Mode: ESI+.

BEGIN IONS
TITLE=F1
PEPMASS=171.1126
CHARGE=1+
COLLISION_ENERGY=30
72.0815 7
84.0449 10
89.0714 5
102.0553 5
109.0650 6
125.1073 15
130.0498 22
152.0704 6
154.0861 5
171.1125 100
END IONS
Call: The ion is C8H15N2O2+. Elutes at 9.4 min.
Peak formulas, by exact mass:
- m/z 171.1125 C8H15N2O2+ precursor
- m/z 154.0861 C8H12NO2+ (NH3 lost)
- m/z 125.1073 C7H13N2+ (CH2O2 lost)
- m/z 109.0650 C7H9O+ (CH6N2O lost)
- m/z 102.0553 C4H8NO2+ (C4H7N lost)
- m/z 89.0714 C3H9N2O+ (C5H6O lost)
- m/z 84.0449 C4H6NO+ (C4H9NO lost)
- m/z 72.0815 C4H10N+ (C4H5NO2 lost)

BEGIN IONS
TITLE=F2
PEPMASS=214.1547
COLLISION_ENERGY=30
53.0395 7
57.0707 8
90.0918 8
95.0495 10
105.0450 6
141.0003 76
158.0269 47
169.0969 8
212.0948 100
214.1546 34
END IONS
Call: Fragments with one fitting formula: 95.0495 C6H7O+, 90.0918 C4H12NO+, 57.0707 C4H9+, 53.0395 C4H5+. The spectrum may be mixed. Elutes at 9.5 min.

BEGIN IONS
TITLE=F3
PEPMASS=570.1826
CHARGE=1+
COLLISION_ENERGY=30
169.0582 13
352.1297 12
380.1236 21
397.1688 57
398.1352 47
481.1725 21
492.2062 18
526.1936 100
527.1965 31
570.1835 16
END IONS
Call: Likely formula C21H33N5O10S ([M+Na]+, ion C21H33N5NaO10S+). This ion alone may not settle the call. Elutes at 9.4 min.
Peak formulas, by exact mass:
- m/z 570.1835 C21H33N5NaO10S+ precursor
- m/z 526.1936 C20H33N5NaO8S+ (CO2 lost)
- m/z 492.2062 C20H31N5NaO8+ (CH2O2S lost)
- m/z 481.1725 C19H30N4NaO7S+ (C2H3NO3 lost)
- m/z 169.0582 C5H10N2NaO3+

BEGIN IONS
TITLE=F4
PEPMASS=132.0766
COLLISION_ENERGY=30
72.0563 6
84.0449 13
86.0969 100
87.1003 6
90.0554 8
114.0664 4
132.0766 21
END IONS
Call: The ion is C4H10N3O2+. Some main peaks are unassigned, so the spectrum may be mixed. The spectrum may be mixed. Elutes at 9.5 min.

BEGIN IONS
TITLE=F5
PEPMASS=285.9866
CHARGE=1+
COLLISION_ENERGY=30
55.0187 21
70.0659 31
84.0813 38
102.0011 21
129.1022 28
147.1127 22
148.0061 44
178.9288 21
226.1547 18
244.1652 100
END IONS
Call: Fragments with one fitting formula: 84.0813 C5H10N+, 70.0659 C4H8N+, 55.0187 C3H3O+. Possible markers: 84.0813 (lysine or pipecolate immonium), 70.0659 (proline immonium). Elutes at 9.3 min.

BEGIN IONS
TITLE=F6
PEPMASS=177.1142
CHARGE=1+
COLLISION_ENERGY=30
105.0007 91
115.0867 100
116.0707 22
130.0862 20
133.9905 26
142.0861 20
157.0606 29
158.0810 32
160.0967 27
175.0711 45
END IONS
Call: Unassigned. The spectrum may be mixed. Elutes at 9.3 min.

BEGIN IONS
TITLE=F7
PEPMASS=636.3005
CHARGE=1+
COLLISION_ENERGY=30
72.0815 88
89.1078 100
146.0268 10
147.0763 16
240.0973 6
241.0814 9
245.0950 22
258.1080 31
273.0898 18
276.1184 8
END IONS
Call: Fragments with one fitting formula: 147.0763 C5H11N2O3+, 89.1078 C4H13N2+, 72.0815 C4H10N+. Elutes at 9.3 min.

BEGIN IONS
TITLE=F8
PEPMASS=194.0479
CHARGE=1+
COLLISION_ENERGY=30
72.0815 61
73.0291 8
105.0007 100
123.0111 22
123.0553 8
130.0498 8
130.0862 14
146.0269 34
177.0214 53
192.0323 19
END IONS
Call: Tentatively S-(2-Carboxyethyl)-L-cysteine, NC(CSCCC(=O)O)C(=O)O (C6H11NO4S, [M+H]+). Class: Carboxylic acids and derivatives. The spectrum may be mixed. Elutes at 9.4 min.
Possible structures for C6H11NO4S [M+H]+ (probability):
- S-(2-Carboxyethyl)-L-cysteine, NC(CSCCC(=O)O)C(=O)O, p=0.56
- not listed, p=0.44
Peak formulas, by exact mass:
- m/z 177.0214 C6H9O4S+ (NH3 lost)
- m/z 146.0269 C5H8NO2S+ (CH4O2 lost)
- m/z 130.0862 C6H12NO2+ (O2S lost)
- m/z 130.0498 C5H8NO3+ (CH4OS lost)
- m/z 123.0111 C3H7O3S+ (C3H5NO lost)
- m/z 105.0007 C3H5O2S+ (C3H7NO2 lost)
- m/z 73.0291 C3H5O2+ (C3H7NO2S lost)
- m/z 72.0815 C4H10N+ (C2H2O4S lost)

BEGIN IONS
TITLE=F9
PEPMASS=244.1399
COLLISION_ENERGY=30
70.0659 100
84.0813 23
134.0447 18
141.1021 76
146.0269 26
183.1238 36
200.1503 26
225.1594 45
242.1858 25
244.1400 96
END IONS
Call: Likely formula C9H17N5O3 ([M+H]+, ion C9H18N5O3+). Elutes at 9.5 min.
Possible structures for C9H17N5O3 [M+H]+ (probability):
- C=C(NC(=O)C(N)CCCNC(=N)N)C(=O)O (in silico), p=0.10
- not listed, p=0.90
Peak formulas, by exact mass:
- m/z 244.1400 C9H18N5O3+ precursor
- m/z 200.1503 C8H18N5O+ (CO2 lost)
- m/z 183.1238 C8H15N4O+ (CH3NO2 lost)
- m/z 141.1021 C7H13N2O+ (C2H5N3O2 lost)
- m/z 84.0813 C5H10N+ (C4H8N4O3 lost)
- m/z 70.0659 C4H8N+ (C5H10N4O3 lost)

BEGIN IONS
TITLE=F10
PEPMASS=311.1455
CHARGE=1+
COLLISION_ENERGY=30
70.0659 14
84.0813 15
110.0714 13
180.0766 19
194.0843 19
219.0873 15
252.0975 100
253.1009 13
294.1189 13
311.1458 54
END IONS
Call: Tentatively histidine, NC(Cc1c[nH]cn1)C(=O)O (C6H9N3O2, [2M+H]+). This ion alone may not settle the call. Elutes at 9.3 min.
Peak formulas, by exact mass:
- m/z 311.1458 C12H19N6O4+ precursor
- m/z 294.1189 C12H16N5O4+ (NH3 lost)
- m/z 252.0975 C11H14N3O4+ (CH5N3 lost)
- m/z 219.0873 C10H11N4O2+ (C2H8N2O2 lost)
- m/z 180.0766 C8H10N3O2+ (C4H9N3O2 lost)
- m/z 110.0714 C5H8N3+
- m/z 84.0813 C5H10N+
- m/z 70.0659 C4H8N+

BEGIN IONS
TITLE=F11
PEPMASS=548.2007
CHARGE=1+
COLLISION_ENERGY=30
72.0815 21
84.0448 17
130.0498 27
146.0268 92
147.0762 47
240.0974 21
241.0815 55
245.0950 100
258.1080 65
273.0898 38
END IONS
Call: Best ion formula, uncertain: C21H34N5O10S+. Elutes at 9.4 min.
Peak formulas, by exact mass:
- m/z 245.0950 C10H17N2O3S+
- m/z 241.0815 C10H13N2O5+
- m/z 147.0762 C5H11N2O3+
- m/z 146.0268 C5H8NO2S+
- m/z 130.0498 C5H8NO3+
- m/z 84.0448 C4H6NO+
- m/z 72.0815 C4H10N+

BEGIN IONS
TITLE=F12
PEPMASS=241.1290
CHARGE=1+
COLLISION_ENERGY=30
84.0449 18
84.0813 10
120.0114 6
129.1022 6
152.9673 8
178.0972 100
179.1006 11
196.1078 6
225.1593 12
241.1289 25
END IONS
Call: Fragments with one fitting formula: 84.0813 C5H10N+, 84.0449 C4H6NO+. Possible markers: 84.0449 (glutamate or glutamine fragment). Elutes at 9.4 min.

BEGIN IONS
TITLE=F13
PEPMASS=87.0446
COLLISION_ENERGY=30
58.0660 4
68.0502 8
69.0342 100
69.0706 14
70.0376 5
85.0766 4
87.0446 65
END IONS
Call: Best ion formula, uncertain: C4H7O2+. Elutes at 9.5 min.
Peak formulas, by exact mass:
- m/z 87.0446 C4H7O2+ precursor
- m/z 69.0342 C4H5O+ (H2O lost)

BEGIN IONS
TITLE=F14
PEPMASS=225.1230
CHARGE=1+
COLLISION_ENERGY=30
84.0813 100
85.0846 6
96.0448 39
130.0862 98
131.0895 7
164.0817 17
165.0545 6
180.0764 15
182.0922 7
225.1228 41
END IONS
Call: Best ion formula, uncertain: C11H17N2O3+. Elutes at 9.3 min.
Peak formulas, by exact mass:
- m/z 225.1228 C11H17N2O3+ precursor
- m/z 165.0545 C9H9O3+ (C2H8N2 lost)
- m/z 130.0862 C6H12NO2+ (C5H5NO lost)
- m/z 96.0448 C5H6NO+ (C6H11NO2 lost)
- m/z 84.0813 C5H10N+ (C6H7NO3 lost)

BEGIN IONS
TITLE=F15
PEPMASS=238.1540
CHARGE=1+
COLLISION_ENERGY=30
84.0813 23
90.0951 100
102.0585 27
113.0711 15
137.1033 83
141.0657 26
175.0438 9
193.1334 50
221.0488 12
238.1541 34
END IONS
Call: Best ion formula, uncertain: C12H20N3O2+. This spectrum alone may not be enough to confirm it. Some main peaks are unassigned, so the spectrum may be mixed. Elutes at 9.3 min.

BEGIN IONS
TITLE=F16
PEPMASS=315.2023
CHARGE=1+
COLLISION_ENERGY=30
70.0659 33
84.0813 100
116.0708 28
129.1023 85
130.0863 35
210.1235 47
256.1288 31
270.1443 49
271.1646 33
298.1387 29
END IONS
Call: [M+H]+ of C14H26N4O4; a weak lead is alanylprolyllysine, CC(N)C(=O)N1CCCC1C(=O)NC(CCCCN)C(=O)O or something close to it. Elutes at 9.5 min.
Possible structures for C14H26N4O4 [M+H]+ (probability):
- alanylprolyllysine, CC(N)C(=O)N1CCCC1C(=O)NC(CCCCN)C(=O)O, p=0.07
- Ala-Lys-Pro, CC(N)C(=O)NC(CCCCN)C(=O)N1CCCC1C(=O)O, p=0.04
- not listed, p=0.89
Peak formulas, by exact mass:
- m/z 271.1646 C13H23N2O4+ (CH4N2 lost)
- m/z 270.1443 C12H20N3O4+ (C2H7N lost)
- m/z 256.1288 C11H18N3O4+ (C3H9N lost)
- m/z 210.1235 C10H16N3O2+ (C4H11NO2 lost)
- m/z 130.0863 C6H12NO2+ (C8H15N3O2 lost)
- m/z 129.1023 C6H13N2O+ (C8H14N2O3 lost)
- m/z 116.0708 C5H10NO2+ (C9H17N3O2 lost)
- m/z 84.0813 C5H10N+
- m/z 70.0659 C4H8N+

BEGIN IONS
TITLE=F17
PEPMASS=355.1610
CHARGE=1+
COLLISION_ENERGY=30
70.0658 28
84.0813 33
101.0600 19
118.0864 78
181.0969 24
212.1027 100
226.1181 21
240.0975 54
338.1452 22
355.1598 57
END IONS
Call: Likely formula C15H22N4O6 ([M+H]+, ion C15H23N4O6+). Elutes at 9.3 min.
Peak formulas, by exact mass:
- m/z 355.1598 C15H23N4O6+ precursor
- m/z 240.0975 C10H14N3O4+ (C5H9NO2 lost)
- m/z 226.1181 C10H16N3O3+ (C5H7NO3 lost)
- m/z 212.1027 C9H14N3O3+ (C6H9NO3 lost)
- m/z 181.0969 C9H13N2O2+ (C6H10N2O4 lost)
- m/z 118.0864 C5H12NO2+
- m/z 101.0600 C5H9O2+
- m/z 84.0813 C5H10N+
- m/z 70.0658 C4H8N+

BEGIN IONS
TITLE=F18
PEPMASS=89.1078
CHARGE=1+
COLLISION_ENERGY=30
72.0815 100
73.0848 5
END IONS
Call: Likely formula C4H12N2 ([M+H]+, ion C4H13N2+). Class: Organonitrogen compounds. Elutes at 9.3 min.
Possible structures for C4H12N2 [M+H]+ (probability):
- Putrescine, NCCCCN, p=0.11
- 1,1-Dimethylethylenediamine, CN(C)CCN, p=0.05
- N-Ethylethylenediamine, CCNCCN, p=0.03
- not listed, p=0.81
Peak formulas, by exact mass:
- m/z 72.0815 C4H10N+ (NH3 lost)

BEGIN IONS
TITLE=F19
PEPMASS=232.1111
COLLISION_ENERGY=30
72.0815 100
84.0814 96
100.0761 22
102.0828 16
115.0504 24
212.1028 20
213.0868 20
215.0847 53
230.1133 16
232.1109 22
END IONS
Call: Best ion formula, uncertain: C9H16N3O4+. What was isolated is the M+2 isotope of that ion. Elutes at 9.5 min.

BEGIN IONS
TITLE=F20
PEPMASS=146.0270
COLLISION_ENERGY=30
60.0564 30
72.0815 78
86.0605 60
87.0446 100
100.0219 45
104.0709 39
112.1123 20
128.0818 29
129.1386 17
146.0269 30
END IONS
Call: Best ion formula, uncertain: C5H8NO2S+. The spectrum may be mixed. Elutes at 9.5 min.
Peak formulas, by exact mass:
- m/z 146.0269 C5H8NO2S+ precursor
- m/z 100.0219 C4H6NS+ (CH2O2 lost)
- m/z 87.0446 C4H7O2+ (CHNS lost)
- m/z 86.0605 C4H8NO+ (COS lost)

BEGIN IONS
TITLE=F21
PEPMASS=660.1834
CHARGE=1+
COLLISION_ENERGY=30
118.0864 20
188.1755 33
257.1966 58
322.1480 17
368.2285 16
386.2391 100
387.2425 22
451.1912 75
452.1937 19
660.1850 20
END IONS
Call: Fragments with one fitting formula: 118.0864 C5H12NO2+. Elutes at 9.3 min.

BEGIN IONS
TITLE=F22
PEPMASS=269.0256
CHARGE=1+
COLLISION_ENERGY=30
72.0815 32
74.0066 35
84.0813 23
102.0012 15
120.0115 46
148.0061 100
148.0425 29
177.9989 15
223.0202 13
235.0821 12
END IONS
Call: Precursor loses CH2O2 to 223.0202. Elutes at 9.3 min.

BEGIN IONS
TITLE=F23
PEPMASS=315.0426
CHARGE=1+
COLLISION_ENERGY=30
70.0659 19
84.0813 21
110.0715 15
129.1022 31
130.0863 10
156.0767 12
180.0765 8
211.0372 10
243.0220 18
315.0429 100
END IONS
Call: Fragments with one fitting formula: 84.0813 C5H10N+, 70.0659 C4H8N+. Possible markers: 84.0813 (lysine or pipecolate immonium), 70.0659 (proline immonium). Elutes at 9.3 min.

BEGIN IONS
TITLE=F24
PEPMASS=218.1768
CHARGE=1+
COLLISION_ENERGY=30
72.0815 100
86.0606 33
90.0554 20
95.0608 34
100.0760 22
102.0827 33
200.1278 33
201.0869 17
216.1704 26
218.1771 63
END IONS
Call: Fragments with one fitting formula: 100.0760 C5H10NO+, 90.0554 C3H8NO2+, 86.0606 C4H8NO+, 72.0815 C4H10N+. Elutes at 9.4 min.

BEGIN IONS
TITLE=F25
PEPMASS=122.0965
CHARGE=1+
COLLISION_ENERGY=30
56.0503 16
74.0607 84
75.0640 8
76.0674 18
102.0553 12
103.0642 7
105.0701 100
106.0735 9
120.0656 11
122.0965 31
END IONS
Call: Likely formula C8H11N ([M+H]+, ion C8H12N+). Elutes at 9.3 min.

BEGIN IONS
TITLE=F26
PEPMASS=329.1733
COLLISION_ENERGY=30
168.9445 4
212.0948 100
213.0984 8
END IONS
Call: Ranked ion formulas (unconfirmed): C14H26N4O3P+, score 0.13. Elutes at 9.4 min.

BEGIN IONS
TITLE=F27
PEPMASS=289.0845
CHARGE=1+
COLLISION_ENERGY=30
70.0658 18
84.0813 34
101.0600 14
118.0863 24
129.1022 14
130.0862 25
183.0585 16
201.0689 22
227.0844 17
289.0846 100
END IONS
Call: Fragments with one fitting formula: 118.0863 C5H12NO2+, 84.0813 C5H10N+, 70.0658 C4H8N+. Possible markers: 84.0813 (lysine or pipecolate immonium), 70.0658 (proline immonium). Ranked ion formulas (unconfirmed): C11H17N2O5S+, score 0.46. Elutes at 9.4 min.

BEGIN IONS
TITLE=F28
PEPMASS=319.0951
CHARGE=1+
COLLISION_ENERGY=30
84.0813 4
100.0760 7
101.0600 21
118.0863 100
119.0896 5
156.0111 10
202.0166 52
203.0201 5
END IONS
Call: Best ion formula, uncertain: C12H19N2O6S+. Elutes at 9.4 min.
Peak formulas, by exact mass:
- m/z 202.0166 C7H8NO4S+ (C5H11NO2 lost)
- m/z 156.0111 C6H6NO2S+ (C6H13NO4 lost)
- m/z 118.0863 C5H12NO2+
- m/z 101.0600 C5H9O2+
- m/z 100.0760 C5H10NO+
- m/z 84.0813 C5H10N+

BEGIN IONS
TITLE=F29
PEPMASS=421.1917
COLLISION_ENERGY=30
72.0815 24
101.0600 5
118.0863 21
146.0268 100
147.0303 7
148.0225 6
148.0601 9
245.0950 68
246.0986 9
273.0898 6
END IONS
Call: Fragments with one fitting formula: 118.0863 C5H12NO2+, 72.0815 C4H10N+. The spectrum may be mixed. Elutes at 9.5 min.

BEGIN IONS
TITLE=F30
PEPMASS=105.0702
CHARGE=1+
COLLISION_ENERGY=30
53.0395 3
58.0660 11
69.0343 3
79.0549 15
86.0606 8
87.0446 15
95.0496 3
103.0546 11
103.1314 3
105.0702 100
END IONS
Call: Best ion formula, uncertain: C8H9+. Elutes at 9.3 min.

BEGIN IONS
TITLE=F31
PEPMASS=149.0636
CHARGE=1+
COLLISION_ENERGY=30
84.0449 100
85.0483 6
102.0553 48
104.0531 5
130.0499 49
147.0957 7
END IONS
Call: The ion is C5H10NO4+. What was isolated is the M+1 isotope of that ion. Elutes at 9.5 min.

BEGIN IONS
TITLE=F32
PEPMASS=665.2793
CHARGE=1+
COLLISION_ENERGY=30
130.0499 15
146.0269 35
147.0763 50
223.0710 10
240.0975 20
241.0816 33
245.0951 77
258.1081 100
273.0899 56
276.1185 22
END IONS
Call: Fragments with one fitting formula: 147.0763 C5H11N2O3+, 130.0499 C5H8NO3+. Elutes at 9.4 min.

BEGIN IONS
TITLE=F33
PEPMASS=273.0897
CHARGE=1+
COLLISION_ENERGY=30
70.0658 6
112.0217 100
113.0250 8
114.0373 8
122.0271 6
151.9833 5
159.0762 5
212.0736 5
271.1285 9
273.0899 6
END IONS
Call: Fragments with one fitting formula: 159.0762 C6H11N2O3+, 70.0658 C4H8N+. Ranked ion formulas (unconfirmed): C11H17N2O4S+, score 0.44. Elutes at 9.4 min.

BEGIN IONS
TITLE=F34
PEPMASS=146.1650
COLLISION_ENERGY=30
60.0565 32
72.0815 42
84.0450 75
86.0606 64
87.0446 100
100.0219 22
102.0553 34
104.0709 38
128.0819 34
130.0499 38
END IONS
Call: The ion is C7H20N3+. The spectrum may be mixed. Elutes at 9.5 min.

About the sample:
Species: Mus musculus gut microbiota
MS platform: Thermo Q Exactive Orbitrap
Run details: material: culture medium of fecal microbiota; dose: 4 g/L; method: HILIC positive mode; time: 24 h; treatment: 13C-cellulose; matrix: Media
Data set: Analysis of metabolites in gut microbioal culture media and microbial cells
